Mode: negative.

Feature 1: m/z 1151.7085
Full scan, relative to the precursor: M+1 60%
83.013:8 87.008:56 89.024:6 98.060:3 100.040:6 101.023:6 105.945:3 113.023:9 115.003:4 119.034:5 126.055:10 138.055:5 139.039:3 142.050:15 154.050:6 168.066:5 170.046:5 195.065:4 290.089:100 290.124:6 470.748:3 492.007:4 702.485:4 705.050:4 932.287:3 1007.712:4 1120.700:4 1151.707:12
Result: Ion C57H103N2O21-, likely [M-H]- of C57H104N2O21; structure open. (p = 0.93). RT 542 s.
Possible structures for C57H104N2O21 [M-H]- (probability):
GM3 d18:1/16:0, CCCCCCCCCCCCCC=CC(O)C(COC1OC(CO)C(OC2OC(CO)C(O)C(OC3(C(=O)O)CC(O)C(NC(C)=O)C(C(O)C(O)CO)O3)C2O)C(O)C1O)NC(=O)CCCCCCCCCCCCCCC: 0.30
GM3 d20:1/14:0, CCCCCCCCCCCCCCCC=CC(O)C(COC1OC(CO)C(OC2OC(CO)C(O)C(OC3(C(=O)O)CC(O)C(NC(C)=O)C(C(O)C(O)CO)O3)C2O)C(O)C1O)NC(=O)CCCCCCCCCCCCC: 0.10
CCCCCCCCCCCCCCC=CC(O)C(COC1OC(CO)C(OC2OC(CO)C(O)C(OC3(C(=O)O)CC(O)C(NC(C)=O)C(C(O)C(O)CO)O3)C2O)C(O)C1O)NC(=O)CCCCCCCCCCCCCC: 0.03
CCCCCCCCCC=CC(O)C(COC1OC(CO)C(OC2OC(CO)C(O)C(OC3(C(=O)O)CC(O)C(NC(C)=O)C(C(O)C(O)CO)O3)C2O)C(O)C1O)NC(=O)CCCCCCCCCCCCCCCCCCC: 0.03
not listed: 0.54
Fragment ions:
170.046 C7H8NO4-
290.089 C11H16NO8-
702.485 C37H68NO11-
1151.707 C57H103N2O21- (precursor)

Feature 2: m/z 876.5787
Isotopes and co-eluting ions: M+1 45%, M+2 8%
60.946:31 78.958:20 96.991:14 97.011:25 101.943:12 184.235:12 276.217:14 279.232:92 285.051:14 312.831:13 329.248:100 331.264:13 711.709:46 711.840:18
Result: Tentative composition C49H83NO10P-. RT 556 s.

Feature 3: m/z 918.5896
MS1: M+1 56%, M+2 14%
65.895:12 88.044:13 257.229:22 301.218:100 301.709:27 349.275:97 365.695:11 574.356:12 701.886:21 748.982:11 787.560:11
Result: Ion C51H85NO11P-, likely [M+HCOO]- of C50H84NO9P; structure open. (p = 0.79). RT 552 s.
Possible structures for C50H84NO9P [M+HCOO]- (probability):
CCC=CCC=CCC=CCC=CCC=CCCCC(=O)OC(COC(=O)CCCCCCCCCCc1oc(CCCCC)c(C)c1C)COP(=O)([O-])OCC[N+](C)(C)C (in silico): 0.07
CCC=CCC=CCC=CCC=CCC=CCCCC(=O)OCC(COP(=O)([O-])OCC[N+](C)(C)C)OC(=O)CCCCCCCCCCc1oc(CCCCC)c(C)c1C (in silico): 0.04
not listed: 0.89
Fragment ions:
257.229 C19H29-
301.218 C20H29O2-
349.275 C22H37O3-
574.356 C29H53NO8P-

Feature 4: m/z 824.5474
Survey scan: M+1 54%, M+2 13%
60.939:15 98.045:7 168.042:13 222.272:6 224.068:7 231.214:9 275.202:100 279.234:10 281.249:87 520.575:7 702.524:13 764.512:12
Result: Ion C45H79NO10P-, likely [M+HCOO]- of C44H78NO8P; structure open. (p = 0.72). RT 538 s.
Fragment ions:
231.214 C17H27-
275.202 C18H27O2-
279.234 C18H31O2-
281.249 C18H33O2-

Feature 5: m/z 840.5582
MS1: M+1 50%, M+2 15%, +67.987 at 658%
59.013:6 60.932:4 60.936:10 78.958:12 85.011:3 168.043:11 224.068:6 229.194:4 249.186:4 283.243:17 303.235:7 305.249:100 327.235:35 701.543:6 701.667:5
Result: Ion C49H79NO8P-, likely [M-H]- of C49H80NO8P; structure open. (p = 0.94). RT 543 s.
Possible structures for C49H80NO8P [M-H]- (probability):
CCC=CCC=CCC=CCC=CCC=CCC=CCCC(=O)OC(COC(=O)CCCCCCC=CCC=CCC=CCCCCC)COP(=O)(O)OCCN(C)C: 0.19
CCC=CCC=CCC=CCC=CCC=CCC=CCCC(=O)OCC(COP(=O)(O)OCCN(C)C)OC(=O)CCCCCCC=CCC=CCC=CCCCCC: 0.16
not listed: 0.65
Fragment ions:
249.186 C16H25O2-
303.235 C20H31O2-
305.249 C20H33O2-
327.235 C22H31O2-

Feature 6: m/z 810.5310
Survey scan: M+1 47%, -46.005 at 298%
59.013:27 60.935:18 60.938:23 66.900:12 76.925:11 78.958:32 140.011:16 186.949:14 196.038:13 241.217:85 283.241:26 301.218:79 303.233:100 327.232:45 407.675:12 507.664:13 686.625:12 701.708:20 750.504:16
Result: Tentative composition C44H77NO10P-. Another ion of the same compound would help confirm this. RT 530 s.

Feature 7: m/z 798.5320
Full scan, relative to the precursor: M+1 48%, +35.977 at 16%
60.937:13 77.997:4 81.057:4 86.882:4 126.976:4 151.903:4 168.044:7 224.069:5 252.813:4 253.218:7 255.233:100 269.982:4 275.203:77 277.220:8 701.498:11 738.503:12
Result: Ion C43H77NO10P-, likely [M+HCOO]- of C42H76NO8P; structure open. Class: Glycerophospholipids. (p = 0.78). RT 533 s.
Fragment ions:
168.044 C4H11NO4P-
253.218 C16H29O2-
255.233 C16H31O2-
269.982 C9H5NO7P-
275.203 C18H27O2-
277.220 C18H29O2-
701.498 C42H70O6P-

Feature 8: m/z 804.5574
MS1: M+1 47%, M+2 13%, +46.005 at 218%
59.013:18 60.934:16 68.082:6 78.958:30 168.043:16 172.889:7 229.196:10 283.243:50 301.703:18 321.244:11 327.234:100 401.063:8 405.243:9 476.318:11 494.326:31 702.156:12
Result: Tentative composition C46H79NO8P-. Class: Glycerophospholipids. (p = 0.69). RT 542 s.
Fragment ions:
168.043 C8H8O4-•
229.196 C17H25-
321.244 C20H33O3-
327.234 C22H31O2-
405.243 C20H38O6P-
476.318 C24H47NO6P-
494.326 C24H49NO7P-

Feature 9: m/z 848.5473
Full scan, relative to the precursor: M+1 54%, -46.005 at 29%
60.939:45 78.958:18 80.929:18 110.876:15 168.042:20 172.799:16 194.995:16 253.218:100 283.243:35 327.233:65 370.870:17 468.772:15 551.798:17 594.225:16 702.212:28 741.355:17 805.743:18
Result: Tentative composition C47H79NO10P-. RT 547 s.

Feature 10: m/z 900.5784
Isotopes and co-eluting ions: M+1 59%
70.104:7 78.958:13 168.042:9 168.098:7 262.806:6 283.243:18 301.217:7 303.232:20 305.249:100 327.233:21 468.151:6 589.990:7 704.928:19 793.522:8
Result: Probably PC 42:9, C50H82NO8P, as [M+HCOO]-. A better scan would help confirm this. (p = 0.75). RT 542 s.
Fragment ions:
305.249 C20H33O2-
793.522 C48H74O7P-

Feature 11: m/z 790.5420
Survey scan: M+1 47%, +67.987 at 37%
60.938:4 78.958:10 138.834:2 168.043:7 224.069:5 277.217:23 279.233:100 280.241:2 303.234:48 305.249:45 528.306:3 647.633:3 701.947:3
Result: Ion C45H77NO8P-, likely [M-H]- of C45H78NO8P; structure open. (p = 0.78). RT 537 s.
Possible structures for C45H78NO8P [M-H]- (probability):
PE-NMe2(18:3(9Z,12Z,15Z)/20:3(8Z,11Z,14Z)), CCC=CCC=CCC=CCCCCCCCC(=O)OCC(COP(=O)(O)OCCN(C)C)OC(=O)CCCCCCC=CCC=CCC=CCCCCC: 0.29
PE-NMe2(20:4(8Z,11Z,14Z,17Z)/18:2(9Z,12Z)), CCC=CCC=CCC=CCC=CCCCCCCC(=O)OCC(COP(=O)(O)OCCN(C)C)OC(=O)CCCCCCCC=CCC=CCCCCC: 0.23
not listed: 0.48
Fragment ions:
168.043 C4H11NO4P-
277.217 C18H29O2-
279.233 C18H31O2-
303.234 C20H31O2-
305.249 C20H33O2-

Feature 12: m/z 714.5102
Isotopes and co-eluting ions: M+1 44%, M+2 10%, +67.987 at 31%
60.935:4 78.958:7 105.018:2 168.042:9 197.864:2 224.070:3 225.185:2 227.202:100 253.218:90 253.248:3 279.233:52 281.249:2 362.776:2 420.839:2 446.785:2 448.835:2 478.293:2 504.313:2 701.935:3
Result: Ion C39H73NO8P-, likely [M-H]- of C39H74NO8P; structure open. (p = 0.93). RT 545 s.
Possible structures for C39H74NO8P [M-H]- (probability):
CCCCCC=CCC=CCCCCCCCC(=O)OC(COC(=O)CCCCCCCCCCCCC)COP(=O)(O)OCCN(C)C: 0.26
CCCCCC=CCC=CCCCCCCCC(=O)OCC(COP(=O)(O)OCCN(C)C)OC(=O)CCCCCCCCCCCCC: 0.22
not listed: 0.52
Fragment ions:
227.202 C14H27O2-
253.218 C16H29O2-
279.233 C18H31O2-

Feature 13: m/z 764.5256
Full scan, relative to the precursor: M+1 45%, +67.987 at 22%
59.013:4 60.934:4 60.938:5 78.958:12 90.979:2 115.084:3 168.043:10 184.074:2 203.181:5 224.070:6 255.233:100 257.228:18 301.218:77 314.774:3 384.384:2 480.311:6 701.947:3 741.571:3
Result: Tentatively CCC=CCC=CCC=CCC=CCC=CCCCC(=O)OCC(COP(=O)(O)OCCN(C)C)OC(=O)CCCCCCCCCCCCCCC or a related isomer (C43H76NO8P, [M-H]-). Class: Glycerophospholipids. (p = 0.53). RT 555 s.
Possible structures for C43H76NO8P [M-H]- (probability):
CCC=CCC=CCC=CCC=CCC=CCCCC(=O)OC(COC(=O)CCCCCCCCCCCCCCC)COP(=O)(O)OCCN(C)C: 0.18
CCC=CCC=CCC=CCC=CCC=CCCCC(=O)OCC(COP(=O)(O)OCCN(C)C)OC(=O)CCCCCCCCCCCCCCC: 0.18
CCC=CCC=CCC=CCC=CCCCCC(=O)OCC(COP(=O)(O)OCCN(C)C)OC(=O)CCCCCCCC=CCCCCCCCC: 0.03
not listed: 0.61
Fragment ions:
203.181 C15H23-
224.070 C7H15NO5P-
255.233 C16H31O2-
257.228 C19H29-
301.218 C20H29O2-
480.311 C23H47NO7P-

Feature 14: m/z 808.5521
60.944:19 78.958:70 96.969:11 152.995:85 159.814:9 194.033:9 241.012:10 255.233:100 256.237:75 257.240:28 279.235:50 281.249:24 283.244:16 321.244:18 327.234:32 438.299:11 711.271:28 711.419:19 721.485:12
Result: Tentative composition C45H79NO9P-. Another ion of the same compound would help confirm this. The spectrum may be mixed. RT 551 s.

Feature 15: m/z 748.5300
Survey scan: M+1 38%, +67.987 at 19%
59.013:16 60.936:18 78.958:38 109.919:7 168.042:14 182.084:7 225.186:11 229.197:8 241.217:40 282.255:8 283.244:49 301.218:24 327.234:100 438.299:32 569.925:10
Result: Ion C43H75NO7P-, likely [M-H]- of C43H76NO7P; structure open. Class: Glycerophospholipids. (p = 0.75). RT 553 s.
Fragment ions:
182.084 C9H12NO3-
225.186 C14H25O2-
229.197 C17H25-
283.244 C21H31-
301.218 C20H29O2-
327.234 C22H31O2-
438.299 C21H45NO6P-

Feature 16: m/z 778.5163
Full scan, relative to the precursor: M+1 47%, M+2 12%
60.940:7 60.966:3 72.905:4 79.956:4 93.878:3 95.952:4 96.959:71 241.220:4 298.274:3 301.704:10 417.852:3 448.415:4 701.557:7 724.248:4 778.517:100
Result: Tentative composition C40H76NO11S-. RT 543 s.

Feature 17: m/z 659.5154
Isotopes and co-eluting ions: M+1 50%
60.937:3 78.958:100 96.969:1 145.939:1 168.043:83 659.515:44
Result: Tentative composition C36H72N2O6P-. A better scan would help confirm this. RT 532 s.

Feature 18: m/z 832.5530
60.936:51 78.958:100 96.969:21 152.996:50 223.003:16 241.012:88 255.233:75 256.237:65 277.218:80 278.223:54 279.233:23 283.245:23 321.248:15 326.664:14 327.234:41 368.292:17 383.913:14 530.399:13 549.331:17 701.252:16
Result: Tentative composition C47H79NO9P-. Another ion of the same compound would help confirm this. The spectrum may be mixed. RT 526 s.

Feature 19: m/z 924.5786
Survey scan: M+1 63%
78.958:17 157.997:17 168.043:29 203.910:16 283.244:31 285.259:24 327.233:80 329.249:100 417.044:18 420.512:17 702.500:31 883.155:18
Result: Tentatively the lipid PC 44:11 (C52H82NO8P, [M+HCOO]-). A better scan would help confirm this. (p = 0.67). RT 541 s.
Fragment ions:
168.043 C4H11NO4P-
283.244 C21H31-
285.259 C21H33-
327.233 C15H36O5P-
329.249 C22H33O2-

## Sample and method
Organism: Danio rerio
Mass spectrometer: Thermo Q Exactive HF-X Orbitrap
Preparation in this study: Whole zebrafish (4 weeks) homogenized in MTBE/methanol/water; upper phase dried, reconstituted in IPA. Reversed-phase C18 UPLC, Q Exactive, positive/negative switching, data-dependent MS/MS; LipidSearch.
This injection: material: muscle; time: 4 weeks; method: reversed phase C18, positive/negative switching, lipidomics; genotype: wild type; chromatography: Reversed phase; ACQUITY UPLC BEH C18 (100 x 2.1mm,1.7um)
Dataset: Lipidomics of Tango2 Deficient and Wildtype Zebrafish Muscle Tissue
